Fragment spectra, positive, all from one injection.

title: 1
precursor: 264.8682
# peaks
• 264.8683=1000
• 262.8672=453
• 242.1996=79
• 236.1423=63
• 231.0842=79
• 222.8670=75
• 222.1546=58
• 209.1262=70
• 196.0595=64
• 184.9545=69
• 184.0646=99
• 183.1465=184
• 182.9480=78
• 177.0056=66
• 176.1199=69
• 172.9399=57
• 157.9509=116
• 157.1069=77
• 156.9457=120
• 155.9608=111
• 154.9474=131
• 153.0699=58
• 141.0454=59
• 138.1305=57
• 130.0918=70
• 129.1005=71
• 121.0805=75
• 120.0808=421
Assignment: Unassigned. Observed at 2.1 min.

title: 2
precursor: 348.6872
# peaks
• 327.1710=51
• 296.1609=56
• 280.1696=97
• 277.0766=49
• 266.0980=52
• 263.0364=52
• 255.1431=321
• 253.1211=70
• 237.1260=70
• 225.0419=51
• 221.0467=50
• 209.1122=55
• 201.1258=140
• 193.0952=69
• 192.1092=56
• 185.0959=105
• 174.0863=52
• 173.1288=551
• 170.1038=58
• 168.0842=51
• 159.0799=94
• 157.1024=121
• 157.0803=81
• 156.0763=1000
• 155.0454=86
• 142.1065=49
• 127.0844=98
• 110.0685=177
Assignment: No confident match or formula. Observed at 2.1 min.

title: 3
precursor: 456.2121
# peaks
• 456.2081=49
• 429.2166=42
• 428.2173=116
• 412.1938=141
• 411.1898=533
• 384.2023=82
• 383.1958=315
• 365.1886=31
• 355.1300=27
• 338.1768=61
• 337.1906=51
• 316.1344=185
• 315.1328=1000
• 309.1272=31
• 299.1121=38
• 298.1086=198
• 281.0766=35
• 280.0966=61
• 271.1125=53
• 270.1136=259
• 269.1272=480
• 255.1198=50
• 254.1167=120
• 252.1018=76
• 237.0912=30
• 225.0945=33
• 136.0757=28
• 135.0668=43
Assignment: Ion formula C24H30N3O6+; adduct and structure open. Observed at 2.3 min.

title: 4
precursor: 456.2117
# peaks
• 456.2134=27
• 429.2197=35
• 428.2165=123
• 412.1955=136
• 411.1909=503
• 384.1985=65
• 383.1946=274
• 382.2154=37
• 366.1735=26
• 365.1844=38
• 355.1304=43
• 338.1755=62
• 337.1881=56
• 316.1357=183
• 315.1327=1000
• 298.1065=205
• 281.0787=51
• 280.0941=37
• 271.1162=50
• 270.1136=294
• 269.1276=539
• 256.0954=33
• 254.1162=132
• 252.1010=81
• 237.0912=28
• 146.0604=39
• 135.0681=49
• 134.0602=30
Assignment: Ion formula C24H30N3O6+; adduct and structure open. Observed at 2.3 min.

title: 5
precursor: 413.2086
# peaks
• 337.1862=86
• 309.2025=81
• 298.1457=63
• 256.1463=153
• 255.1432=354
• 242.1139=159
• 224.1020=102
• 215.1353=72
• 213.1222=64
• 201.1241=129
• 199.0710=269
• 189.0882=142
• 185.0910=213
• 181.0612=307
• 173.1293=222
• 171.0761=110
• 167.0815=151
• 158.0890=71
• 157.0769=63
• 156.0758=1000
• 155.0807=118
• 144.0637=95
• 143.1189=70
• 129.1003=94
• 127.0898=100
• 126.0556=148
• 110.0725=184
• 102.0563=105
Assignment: Fragments with one fitting formula: 171.0761 C7H11N2O3+, 167.0815 C8H11N2O2+, 126.0556 C6H8NO2+. Observed at 2.4 min.

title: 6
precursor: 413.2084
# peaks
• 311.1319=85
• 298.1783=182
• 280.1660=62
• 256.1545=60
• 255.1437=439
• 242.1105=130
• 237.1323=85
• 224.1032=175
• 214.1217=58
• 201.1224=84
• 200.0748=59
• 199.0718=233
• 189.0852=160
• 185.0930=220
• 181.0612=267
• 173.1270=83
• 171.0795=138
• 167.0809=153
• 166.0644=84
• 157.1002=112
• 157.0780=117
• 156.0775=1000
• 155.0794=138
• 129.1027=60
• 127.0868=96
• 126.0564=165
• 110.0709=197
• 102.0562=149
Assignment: Fragments with one fitting formula: 129.1027 C6H13N2O+, 127.0868 C6H11N2O+, 110.0709 C5H8N3+. Observed at 2.4 min.

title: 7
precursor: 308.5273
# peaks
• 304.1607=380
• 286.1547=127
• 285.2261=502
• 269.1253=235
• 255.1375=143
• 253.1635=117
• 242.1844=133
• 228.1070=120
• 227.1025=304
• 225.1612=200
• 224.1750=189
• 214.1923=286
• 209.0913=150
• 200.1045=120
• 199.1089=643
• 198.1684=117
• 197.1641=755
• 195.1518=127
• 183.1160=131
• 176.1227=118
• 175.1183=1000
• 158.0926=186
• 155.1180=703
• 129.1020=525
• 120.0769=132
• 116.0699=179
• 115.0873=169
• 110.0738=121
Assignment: Unassigned. Observed at 2.4 min.

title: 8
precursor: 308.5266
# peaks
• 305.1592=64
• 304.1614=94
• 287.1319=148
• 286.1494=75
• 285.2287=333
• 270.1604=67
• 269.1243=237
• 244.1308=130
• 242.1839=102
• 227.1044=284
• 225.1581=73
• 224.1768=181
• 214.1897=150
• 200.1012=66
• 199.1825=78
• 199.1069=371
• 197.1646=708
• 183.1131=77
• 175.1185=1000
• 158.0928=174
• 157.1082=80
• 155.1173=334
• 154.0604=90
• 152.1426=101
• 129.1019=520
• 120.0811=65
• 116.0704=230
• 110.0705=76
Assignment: No annotation. Observed at 2.4 min.

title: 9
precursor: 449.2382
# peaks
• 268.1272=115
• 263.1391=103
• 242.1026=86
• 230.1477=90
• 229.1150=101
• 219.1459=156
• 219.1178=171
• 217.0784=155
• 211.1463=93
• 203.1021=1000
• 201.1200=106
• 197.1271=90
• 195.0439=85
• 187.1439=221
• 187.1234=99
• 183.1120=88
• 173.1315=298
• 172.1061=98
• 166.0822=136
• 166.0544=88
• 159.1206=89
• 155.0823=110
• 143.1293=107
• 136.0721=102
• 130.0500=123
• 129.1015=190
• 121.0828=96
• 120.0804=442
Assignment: Fragments with one fitting formula: 143.1293 C6H15N4+, 130.0500 C5H8NO3+, 120.0804 C8H10N+. Observed at 2.6 min.

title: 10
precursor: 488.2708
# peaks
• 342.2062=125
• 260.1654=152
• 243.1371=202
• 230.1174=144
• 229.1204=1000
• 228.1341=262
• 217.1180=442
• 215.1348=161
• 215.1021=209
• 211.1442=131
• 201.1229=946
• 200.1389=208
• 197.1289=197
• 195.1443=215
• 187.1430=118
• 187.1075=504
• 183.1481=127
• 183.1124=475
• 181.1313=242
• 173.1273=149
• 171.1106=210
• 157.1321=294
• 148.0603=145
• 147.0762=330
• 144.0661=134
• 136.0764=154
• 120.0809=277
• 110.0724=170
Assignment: Fragments with one fitting formula: 147.0762 C5H11N2O3+, 144.0661 C6H10NO3+, 136.0764 C8H10NO+, 120.0809 C8H10N+. Observed at 2.8 min.

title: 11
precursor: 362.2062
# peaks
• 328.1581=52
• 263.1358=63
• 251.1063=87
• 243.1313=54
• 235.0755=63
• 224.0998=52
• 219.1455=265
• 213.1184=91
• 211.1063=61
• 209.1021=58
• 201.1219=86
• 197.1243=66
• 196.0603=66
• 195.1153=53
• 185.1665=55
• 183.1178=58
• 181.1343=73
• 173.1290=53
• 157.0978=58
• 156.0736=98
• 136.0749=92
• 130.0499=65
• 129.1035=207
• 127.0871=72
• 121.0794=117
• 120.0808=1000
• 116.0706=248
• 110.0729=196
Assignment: Fragments with one fitting formula: 173.1290 C8H17N2O2+, 157.0978 C7H13N2O2+, 130.0499 C5H8NO3+, 127.0871 C6H11N2O+, 120.0808 C8H10N+, 116.0706 C5H10NO2+. Observed at 2.8 min.

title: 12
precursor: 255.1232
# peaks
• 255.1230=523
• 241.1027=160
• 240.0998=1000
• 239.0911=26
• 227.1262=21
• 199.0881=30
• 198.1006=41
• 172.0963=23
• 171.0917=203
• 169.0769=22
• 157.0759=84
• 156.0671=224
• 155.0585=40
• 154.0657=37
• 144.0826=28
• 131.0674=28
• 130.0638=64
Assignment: Fragments with one fitting formula: 171.0917 C11H11N2+, 157.0759 C10H9N2+. Observed at 3.2 min.

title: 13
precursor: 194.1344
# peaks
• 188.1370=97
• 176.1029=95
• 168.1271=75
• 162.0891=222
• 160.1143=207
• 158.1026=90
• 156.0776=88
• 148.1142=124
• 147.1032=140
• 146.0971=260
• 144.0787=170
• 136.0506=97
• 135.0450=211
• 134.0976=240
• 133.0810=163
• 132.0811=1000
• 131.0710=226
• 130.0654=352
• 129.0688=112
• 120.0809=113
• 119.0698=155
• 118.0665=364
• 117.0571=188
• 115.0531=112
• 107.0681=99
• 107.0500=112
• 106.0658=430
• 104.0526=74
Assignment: Unknown. Observed at 3.6 min.

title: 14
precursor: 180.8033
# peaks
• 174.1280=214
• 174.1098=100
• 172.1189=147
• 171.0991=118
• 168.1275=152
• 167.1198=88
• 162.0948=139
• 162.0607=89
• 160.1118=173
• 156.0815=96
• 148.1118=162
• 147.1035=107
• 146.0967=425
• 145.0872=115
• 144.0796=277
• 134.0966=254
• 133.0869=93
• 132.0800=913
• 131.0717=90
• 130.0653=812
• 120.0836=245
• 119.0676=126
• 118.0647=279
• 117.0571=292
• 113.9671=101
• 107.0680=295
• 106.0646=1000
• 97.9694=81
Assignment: Not annotated. Observed at 3.6 min.

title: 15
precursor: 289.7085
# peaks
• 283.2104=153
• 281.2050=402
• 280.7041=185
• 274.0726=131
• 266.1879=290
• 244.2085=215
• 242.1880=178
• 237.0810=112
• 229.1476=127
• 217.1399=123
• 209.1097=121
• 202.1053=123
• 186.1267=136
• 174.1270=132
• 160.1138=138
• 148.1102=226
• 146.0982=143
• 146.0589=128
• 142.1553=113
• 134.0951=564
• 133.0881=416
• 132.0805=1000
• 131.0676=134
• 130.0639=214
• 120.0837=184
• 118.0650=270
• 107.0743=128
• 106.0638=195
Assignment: No annotation. Observed at 3.9 min.

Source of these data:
Species named by the depositors: Coral
Instrument: Q Exactive
Dataset: Coral Organelles
Accession: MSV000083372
